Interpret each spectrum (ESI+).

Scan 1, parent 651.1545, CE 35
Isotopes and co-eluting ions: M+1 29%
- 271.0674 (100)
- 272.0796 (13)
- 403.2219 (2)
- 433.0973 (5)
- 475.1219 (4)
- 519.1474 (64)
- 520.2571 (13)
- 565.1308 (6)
Formula candidates: C23H32N4O16P+ (81% of fragment height). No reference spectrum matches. RT 50.3 min.

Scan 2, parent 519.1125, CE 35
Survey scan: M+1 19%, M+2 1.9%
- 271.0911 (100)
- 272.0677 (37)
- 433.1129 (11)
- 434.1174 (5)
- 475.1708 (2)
The ion is C24H23O13+. This scan alone may not settle the call. Much of the strong signal is not assigned to this ion. RT 50.4 min.

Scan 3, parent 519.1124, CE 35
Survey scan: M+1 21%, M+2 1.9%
- 271.0759 (100) <C19H11O2+>
- 433.1986 (21)
- 475.2639 (4)
- 501.1620 (2)
Tentatively Malonylgenistin, O=C(O)CC(=O)OCC1OC(Oc2cc(O)c3c(=O)c(-c4ccc(O)cc4)coc3c2)C(O)C(O)C1O or a related isomer (C24H22O13, [M+H]+). This scan alone may not settle the call. Estimated probability 0.65. RT 50.3 min.
Ranked candidates: Malonylgenistin, O=C(O)CC(=O)OCC1OC(Oc2cc(O)c3c(=O)c(-c4ccc(O)cc4)coc3c2)C(O)C(O)C1O as [M+H]+: 0.09; Pelargonidin 3-O-(6-O-malonyl-glucoside), O=C(O)CC(=O)OCC1OC(Oc2cc3c(O)cc(O)cc3[o+]c2-c2ccc(O)cc2)C(O)C(O)C1O as [M]+: 0.04; none of these: 0.87

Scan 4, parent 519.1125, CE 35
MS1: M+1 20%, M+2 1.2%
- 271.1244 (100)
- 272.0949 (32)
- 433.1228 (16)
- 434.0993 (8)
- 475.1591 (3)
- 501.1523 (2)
The ion is C24H23O13+. This scan alone may not settle the call. Much of the strong signal is not assigned to this ion. RT 50.3 min.

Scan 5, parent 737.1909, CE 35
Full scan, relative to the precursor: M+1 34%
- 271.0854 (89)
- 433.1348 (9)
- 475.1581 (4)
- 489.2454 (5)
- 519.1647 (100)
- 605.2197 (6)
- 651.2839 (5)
Formula candidates: C27H38N4O18P+ (84% of fragment height). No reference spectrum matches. RT 50.5 min.

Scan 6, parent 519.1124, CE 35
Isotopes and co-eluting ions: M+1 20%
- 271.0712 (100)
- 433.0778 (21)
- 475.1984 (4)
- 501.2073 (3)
The ion is C24H23O13+. This scan alone may not settle the call. Much of the strong signal is not assigned to this ion. RT 50.2 min.

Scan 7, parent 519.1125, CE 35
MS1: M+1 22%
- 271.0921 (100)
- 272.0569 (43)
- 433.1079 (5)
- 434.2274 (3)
The ion is C24H23O13+. This scan alone may not settle the call. Much of the strong signal is not assigned to this ion. RT 50.4 min.

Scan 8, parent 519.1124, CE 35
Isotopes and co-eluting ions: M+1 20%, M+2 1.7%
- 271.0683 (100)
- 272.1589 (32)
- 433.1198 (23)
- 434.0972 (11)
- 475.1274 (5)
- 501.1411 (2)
The ion is C24H23O13+. This scan alone may not settle the call. RT 50.2 min.

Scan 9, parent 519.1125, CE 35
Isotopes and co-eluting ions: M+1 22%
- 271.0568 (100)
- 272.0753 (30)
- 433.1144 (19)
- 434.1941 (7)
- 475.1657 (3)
The ion is C24H23O13+. This scan alone may not settle the call. RT 50.3 min.

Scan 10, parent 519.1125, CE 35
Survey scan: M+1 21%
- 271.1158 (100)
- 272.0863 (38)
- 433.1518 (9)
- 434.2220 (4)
The ion is C24H23O13+. This scan alone may not settle the call. RT 50.4 min.

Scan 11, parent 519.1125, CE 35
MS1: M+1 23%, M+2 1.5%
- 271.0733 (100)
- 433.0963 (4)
The ion is C24H23O13+. This scan alone may not settle the call. RT 50.4 min.

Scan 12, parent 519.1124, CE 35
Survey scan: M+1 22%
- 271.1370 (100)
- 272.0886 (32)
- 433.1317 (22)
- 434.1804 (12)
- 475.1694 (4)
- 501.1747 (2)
The ion is C24H23O13+. This scan alone may not settle the call. RT 50.2 min.

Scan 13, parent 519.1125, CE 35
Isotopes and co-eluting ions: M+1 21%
- 271.0750 (100) <C19H11O2+>
- 433.1470 (9)
Tentatively Malonylgenistin, O=C(O)CC(=O)OCC1OC(Oc2cc(O)c3c(=O)c(-c4ccc(O)cc4)coc3c2)C(O)C(O)C1O or a related isomer (C24H22O13, [M+H]+). This scan alone may not settle the call. Estimated probability 0.65. RT 50.4 min.
Ranked candidates: Malonylgenistin, O=C(O)CC(=O)OCC1OC(Oc2cc(O)c3c(=O)c(-c4ccc(O)cc4)coc3c2)C(O)C(O)C1O as [M+H]+: 0.09; Pelargonidin 3-O-(6-O-malonyl-glucoside), O=C(O)CC(=O)OCC1OC(Oc2cc3c(O)cc(O)cc3[o+]c2-c2ccc(O)cc2)C(O)C(O)C1O as [M]+: 0.04; none of these: 0.87

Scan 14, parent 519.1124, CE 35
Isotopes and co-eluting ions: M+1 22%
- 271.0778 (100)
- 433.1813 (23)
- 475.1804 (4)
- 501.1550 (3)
The ion is C24H23O13+. This scan alone may not settle the call. RT 50.2 min.

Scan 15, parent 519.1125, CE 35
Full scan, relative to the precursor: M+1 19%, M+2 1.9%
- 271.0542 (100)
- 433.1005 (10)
The ion is C24H23O13+. This scan alone may not settle the call. Estimated probability 0.97. RT 50.4 min.

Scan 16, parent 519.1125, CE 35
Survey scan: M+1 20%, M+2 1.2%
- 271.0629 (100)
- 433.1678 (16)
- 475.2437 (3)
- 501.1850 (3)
The ion is C24H23O13+. This scan alone may not settle the call. Much of the strong signal is not assigned to this ion. RT 50.3 min.

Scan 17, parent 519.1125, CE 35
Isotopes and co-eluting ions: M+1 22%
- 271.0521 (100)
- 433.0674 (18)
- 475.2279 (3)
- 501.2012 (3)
The ion is C24H23O13+. This scan alone may not settle the call. RT 50.3 min.

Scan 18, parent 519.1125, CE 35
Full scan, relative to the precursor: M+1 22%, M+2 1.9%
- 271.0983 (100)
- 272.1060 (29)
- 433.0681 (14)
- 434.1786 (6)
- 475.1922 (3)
The ion is C24H23O13+. This scan alone may not settle the call. RT 50.3 min.

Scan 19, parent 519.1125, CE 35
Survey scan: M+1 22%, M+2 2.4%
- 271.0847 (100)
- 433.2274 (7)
The ion is C24H23O13+. This scan alone may not settle the call. Much of the strong signal is not assigned to this ion. RT 50.4 min.

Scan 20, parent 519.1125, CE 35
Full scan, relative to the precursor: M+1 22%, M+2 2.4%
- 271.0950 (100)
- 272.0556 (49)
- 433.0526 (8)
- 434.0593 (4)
The ion is C24H23O13+. This scan alone may not settle the call. RT 50.4 min.

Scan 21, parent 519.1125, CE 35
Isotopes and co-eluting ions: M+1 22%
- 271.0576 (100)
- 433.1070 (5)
The ion is C24H23O13+. This scan alone may not settle the call. RT 50.4 min.

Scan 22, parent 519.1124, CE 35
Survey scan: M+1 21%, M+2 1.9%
- 271.0955 (100) <C16H15O4+>
- 272.1728 (26)
- 433.1353 (20)
- 434.1403 (8)
- 475.1837 (4)
- 501.1047 (2)
Tentatively Malonylgenistin, O=C(O)CC(=O)OCC1OC(Oc2cc(O)c3c(=O)c(-c4ccc(O)cc4)coc3c2)C(O)C(O)C1O or a related isomer (C24H22O13, [M+H]+). This scan alone may not settle the call. Estimated probability 0.65. RT 50.3 min.
Ranked candidates: Malonylgenistin, O=C(O)CC(=O)OCC1OC(Oc2cc(O)c3c(=O)c(-c4ccc(O)cc4)coc3c2)C(O)C(O)C1O as [M+H]+: 0.09; Pelargonidin 3-O-(6-O-malonyl-glucoside), O=C(O)CC(=O)OCC1OC(Oc2cc3c(O)cc(O)cc3[o+]c2-c2ccc(O)cc2)C(O)C(O)C1O as [M]+: 0.04; none of these: 0.87

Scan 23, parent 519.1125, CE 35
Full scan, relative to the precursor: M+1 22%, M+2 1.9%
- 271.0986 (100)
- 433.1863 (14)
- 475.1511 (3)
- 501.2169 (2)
The ion is C24H23O13+. This scan alone may not settle the call. RT 50.3 min.

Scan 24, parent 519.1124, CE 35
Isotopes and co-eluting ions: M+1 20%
- 271.0758 (100) <C19H11O2+>
- 272.0616 (38)
- 433.1064 (22)
- 434.1761 (12)
- 475.1216 (4) <C23H23O11+>
- 501.1266 (2)
Tentatively Malonylgenistin, O=C(O)CC(=O)OCC1OC(Oc2cc(O)c3c(=O)c(-c4ccc(O)cc4)coc3c2)C(O)C(O)C1O or a related isomer (C24H22O13, [M+H]+). This scan alone may not settle the call. Estimated probability 0.65. RT 50.2 min.
Ranked candidates: Malonylgenistin, O=C(O)CC(=O)OCC1OC(Oc2cc(O)c3c(=O)c(-c4ccc(O)cc4)coc3c2)C(O)C(O)C1O as [M+H]+: 0.09; Pelargonidin 3-O-(6-O-malonyl-glucoside), O=C(O)CC(=O)OCC1OC(Oc2cc3c(O)cc(O)cc3[o+]c2-c2ccc(O)cc2)C(O)C(O)C1O as [M]+: 0.04; none of these: 0.87

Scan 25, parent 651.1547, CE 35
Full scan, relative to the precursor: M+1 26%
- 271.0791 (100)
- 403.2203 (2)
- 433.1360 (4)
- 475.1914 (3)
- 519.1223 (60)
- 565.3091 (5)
Formula candidates: C23H32N4O16P+ (83% of fragment height). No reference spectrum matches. RT 50.3 min.

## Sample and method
Listed for the study as a whole: Petroselinum crispum, blank sample
Instrument: LTQ-FT (Thermo Fisher Scientific)
This injection: organism: Petroselinum crispum; treatment: cultivation shelf grown; tissue: shoot; cultivar: Paramount
Data set: LC-MS analysis of parsley
Repository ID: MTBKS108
